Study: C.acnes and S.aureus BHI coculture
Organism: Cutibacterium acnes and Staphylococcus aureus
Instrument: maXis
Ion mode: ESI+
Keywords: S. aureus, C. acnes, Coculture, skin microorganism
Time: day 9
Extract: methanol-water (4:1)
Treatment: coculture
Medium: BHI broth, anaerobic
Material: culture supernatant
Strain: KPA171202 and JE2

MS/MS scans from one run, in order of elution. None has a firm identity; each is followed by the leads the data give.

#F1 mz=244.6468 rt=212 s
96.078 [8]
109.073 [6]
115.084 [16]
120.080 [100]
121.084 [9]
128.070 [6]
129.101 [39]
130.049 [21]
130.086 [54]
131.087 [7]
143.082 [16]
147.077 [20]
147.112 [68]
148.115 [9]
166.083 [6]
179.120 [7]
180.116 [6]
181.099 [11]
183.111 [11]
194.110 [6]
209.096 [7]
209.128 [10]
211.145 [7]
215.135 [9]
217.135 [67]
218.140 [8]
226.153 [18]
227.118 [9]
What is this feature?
No formula scored well. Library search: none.

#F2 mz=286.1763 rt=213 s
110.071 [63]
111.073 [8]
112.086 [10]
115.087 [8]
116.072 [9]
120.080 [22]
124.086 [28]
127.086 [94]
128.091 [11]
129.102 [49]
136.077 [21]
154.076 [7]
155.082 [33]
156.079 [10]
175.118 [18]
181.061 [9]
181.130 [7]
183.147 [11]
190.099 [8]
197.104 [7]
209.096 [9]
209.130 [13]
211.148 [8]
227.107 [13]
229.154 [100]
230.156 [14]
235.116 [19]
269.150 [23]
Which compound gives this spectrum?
Formula candidates: C13H24N3O4+ 0.69. Top candidate: [M+H]+ of C13H23N3O4. If C13H24N3O4+: fragments: 229.154 C11H21N2O3+, 129.102 C6H13N2O+, 127.086 C6H11N2O+, 124.086 C6H10N3+, 120.080 C8H10N+, 110.071 C5H8N3+. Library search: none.

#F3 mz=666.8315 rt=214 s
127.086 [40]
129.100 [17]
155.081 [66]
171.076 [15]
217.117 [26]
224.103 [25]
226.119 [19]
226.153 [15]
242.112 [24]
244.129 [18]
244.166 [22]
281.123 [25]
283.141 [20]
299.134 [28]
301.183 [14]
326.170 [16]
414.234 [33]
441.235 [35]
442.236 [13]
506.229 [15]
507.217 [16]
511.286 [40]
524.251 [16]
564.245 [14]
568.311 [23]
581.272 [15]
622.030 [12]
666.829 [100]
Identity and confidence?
Fragments with one fitting formula: 155.081 C7H11N2O2+, 127.086 C6H11N2O+. No formula scored well. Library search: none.

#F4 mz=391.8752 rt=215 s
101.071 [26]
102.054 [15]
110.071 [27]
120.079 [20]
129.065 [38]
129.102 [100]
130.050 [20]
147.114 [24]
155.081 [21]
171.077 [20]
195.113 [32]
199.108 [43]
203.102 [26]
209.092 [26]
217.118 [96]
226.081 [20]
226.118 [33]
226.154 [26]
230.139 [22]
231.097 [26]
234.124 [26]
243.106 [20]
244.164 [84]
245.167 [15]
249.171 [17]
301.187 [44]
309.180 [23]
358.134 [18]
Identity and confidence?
Fragments with one fitting formula: 129.102 C6H13N2O+, 129.065 C5H9N2O2+, 110.071 C5H8N3+. No formula scored well. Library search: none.

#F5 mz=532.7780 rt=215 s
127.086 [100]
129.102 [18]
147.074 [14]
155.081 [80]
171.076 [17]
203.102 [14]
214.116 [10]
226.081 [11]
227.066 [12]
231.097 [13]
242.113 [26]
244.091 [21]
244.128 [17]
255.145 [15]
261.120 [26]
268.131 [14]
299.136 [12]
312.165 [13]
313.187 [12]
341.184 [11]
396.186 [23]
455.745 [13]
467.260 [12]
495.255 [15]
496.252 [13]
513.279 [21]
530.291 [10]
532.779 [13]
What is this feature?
Fragments with one fitting formula: 171.076 C7H11N2O3+, 155.081 C7H11N2O2+, 129.102 C6H13N2O+. No formula scored well. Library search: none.

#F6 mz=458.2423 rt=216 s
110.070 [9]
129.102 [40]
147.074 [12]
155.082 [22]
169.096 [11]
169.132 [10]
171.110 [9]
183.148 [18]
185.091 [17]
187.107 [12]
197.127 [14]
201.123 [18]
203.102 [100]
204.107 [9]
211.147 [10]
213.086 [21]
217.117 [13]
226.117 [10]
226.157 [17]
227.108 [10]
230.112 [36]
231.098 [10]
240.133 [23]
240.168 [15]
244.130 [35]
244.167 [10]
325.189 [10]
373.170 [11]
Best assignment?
Fragments with one fitting formula: 169.096 C8H13N2O2+, 129.102 C6H13N2O+. No formula scored well. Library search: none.

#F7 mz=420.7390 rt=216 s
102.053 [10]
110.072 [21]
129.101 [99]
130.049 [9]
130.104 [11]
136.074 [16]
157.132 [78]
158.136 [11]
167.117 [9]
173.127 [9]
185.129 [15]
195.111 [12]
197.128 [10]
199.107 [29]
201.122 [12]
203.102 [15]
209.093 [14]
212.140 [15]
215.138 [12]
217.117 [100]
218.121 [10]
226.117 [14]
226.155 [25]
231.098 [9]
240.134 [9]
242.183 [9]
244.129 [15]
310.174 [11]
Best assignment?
Fragments with one fitting formula: 130.049 C5H8NO3+. No formula scored well. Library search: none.

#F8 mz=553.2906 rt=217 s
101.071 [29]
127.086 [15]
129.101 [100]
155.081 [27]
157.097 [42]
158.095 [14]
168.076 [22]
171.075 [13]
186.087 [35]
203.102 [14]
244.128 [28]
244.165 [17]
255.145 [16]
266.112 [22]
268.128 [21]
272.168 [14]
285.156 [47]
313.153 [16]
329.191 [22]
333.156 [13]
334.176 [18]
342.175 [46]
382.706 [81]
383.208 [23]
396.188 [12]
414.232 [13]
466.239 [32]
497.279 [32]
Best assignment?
Fragments with one fitting formula: 168.076 C7H10N3O2+, 155.081 C7H11N2O2+, 101.071 C4H9N2O+. No formula scored well. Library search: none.
